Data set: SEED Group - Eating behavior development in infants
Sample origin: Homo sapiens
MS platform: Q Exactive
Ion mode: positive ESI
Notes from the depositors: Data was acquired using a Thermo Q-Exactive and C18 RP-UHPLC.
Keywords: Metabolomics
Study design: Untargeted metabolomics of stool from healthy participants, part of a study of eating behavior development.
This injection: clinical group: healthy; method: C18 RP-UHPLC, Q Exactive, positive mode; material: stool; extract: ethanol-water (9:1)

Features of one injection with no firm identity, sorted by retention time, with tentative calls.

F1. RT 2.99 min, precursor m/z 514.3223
310.212 / 6% <C16H28N3O3+>, 300.191 / 7% <C14H26N3O4+>, 215.139 / 4%, 197.128 / 13% <C10H17N2O2+>, 188.111 / 3%, 187.108 / 100% <C8H15N2O3+>, 89.060 / 3%, 87.044 / 4% <C4H7O2+>, 86.096 / 45% <C5H12N+>, 70.065 / 46% <C4H8N+>
Identity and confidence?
Ion formula probably C24H44N5O7+. Confidence 0.67.

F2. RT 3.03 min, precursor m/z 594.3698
177.112 / 11% <C8H17O4+>, 175.097 / 10% <C8H15O4+>, 135.091 / 4%, 134.089 / 8%, 133.086 / 50%, 131.070 / 16% <C6H11O3+>, 103.075 / 6% <C5H11O2+>, 91.064 / 4%, 90.063 / 12%, 89.060 / 100% <C4H9O2+>, 87.044 / 55% <C4H7O2+>, 59.050 / 6% <C3H7O+>
What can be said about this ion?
Ion C25H56NO14+, likely [M+NH4]+ of C25H52O14; structure open. Confidence 0.81.

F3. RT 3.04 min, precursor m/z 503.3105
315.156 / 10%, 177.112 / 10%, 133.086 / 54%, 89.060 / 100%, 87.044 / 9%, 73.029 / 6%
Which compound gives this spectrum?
Low-mass fragments fit 89.060 C4H9O2+, 87.044 C4H7O2+, 73.029 C3H5O2+. Commonly read as 89.060 (polyethylene glycol unit), though other structures fit. Formula candidates: C28H43N2O6+ (score 0.28, explains 88%). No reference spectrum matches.

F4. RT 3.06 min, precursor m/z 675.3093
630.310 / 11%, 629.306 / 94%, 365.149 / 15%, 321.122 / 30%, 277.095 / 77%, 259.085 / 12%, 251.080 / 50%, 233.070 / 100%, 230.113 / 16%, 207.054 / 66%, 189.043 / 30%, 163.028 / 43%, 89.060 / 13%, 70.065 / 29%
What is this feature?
Losses from the precursor: CH2O2 to 629.306. Low-mass fragments fit 89.060 C4H9O2+, 70.065 C4H8N+. Commonly read as 70.065 (proline immonium), though other structures fit. No formula scored well. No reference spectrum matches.

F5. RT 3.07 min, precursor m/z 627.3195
627.320 / 100% <precursor>, 570.318 / 1%, 569.315 / 10%, 407.188 / 1% <C16H32NaO10+>, 393.210 / 1%, 375.198 / 1% <C16H32NaO8+>, 363.163 / 2% <C14H28NaO9+>, 349.184 / 1%, 331.174 / 1%, 319.136 / 3% <C12H24NaO8+>, 305.157 / 2% <C12H26NaO7+>, 275.110 / 3% <C10H20NaO7+>, 261.131 / 2% <C10H22NaO6+>, 231.084 / 1% <C8H16NaO6+>
Identity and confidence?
Ion formula probably C26H52NaO15+. This scan alone may not settle the call. Confidence 0.70.

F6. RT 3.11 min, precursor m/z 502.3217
177.112 / 9% <C8H17O4+>, 153.031 / 5%, 135.020 / 4%, 133.086 / 47%, 109.005 / 5%, 89.060 / 100% <C4H9O2+>, 87.044 / 25% <C4H7O2+>, 86.097 / 4%, 85.029 / 3%, 70.065 / 4%
What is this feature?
Ion formula C22H48NO11+; adduct and structure open. Likely class: Organooxygen compounds. Confidence 0.94.
Chance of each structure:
- NCCOCCOCCOCCOCCOCCOCCOCCOCCOCCOCCO as [M+H]+ (24%)
- C=COCCOCCOCCOCCOCCOCCOCCOCCOCCOCCO as [M+NH4]+ (16%)
- CC(C)(C)OC(=O)COCCOCCOCCOCCOCCOCCOCCOCCO as [M+NH4]+ (4%)
- CCOCCOCCOCCOCCOCCOCCOCCOCCOCCOC(C)=O as [M+NH4]+ (4%)
- CCOCCOCCOCCOCCOCCOCCOCCOCCOCCC(=O)OC as [M+NH4]+ (3%)
- other (49%)

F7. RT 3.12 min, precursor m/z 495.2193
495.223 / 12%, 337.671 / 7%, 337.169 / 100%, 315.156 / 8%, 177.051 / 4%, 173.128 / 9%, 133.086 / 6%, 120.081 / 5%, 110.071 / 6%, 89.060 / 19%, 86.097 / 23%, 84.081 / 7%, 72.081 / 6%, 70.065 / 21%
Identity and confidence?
Low-mass fragments fit 120.081 C8H10N+, 89.060 C4H9O2+, 86.097 C5H12N+, 84.081 C5H10N+, 72.081 C4H10N+, 70.065 C4H8N+. Commonly read as 89.060 (polyethylene glycol unit), 86.097 (leucine or isoleucine immonium), 70.065 (proline immonium), though other structures fit. No formula scored well. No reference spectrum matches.

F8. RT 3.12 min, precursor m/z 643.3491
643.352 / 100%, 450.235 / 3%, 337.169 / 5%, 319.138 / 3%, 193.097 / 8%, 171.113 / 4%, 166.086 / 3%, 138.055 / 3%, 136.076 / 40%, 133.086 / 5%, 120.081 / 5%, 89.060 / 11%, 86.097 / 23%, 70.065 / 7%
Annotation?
Low-mass fragments fit 120.081 C8H10N+, 89.060 C4H9O2+, 86.097 C5H12N+, 70.065 C4H8N+. Commonly read as 89.060 (polyethylene glycol unit), 70.065 (proline immonium), though other structures fit. No formula scored well. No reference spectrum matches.
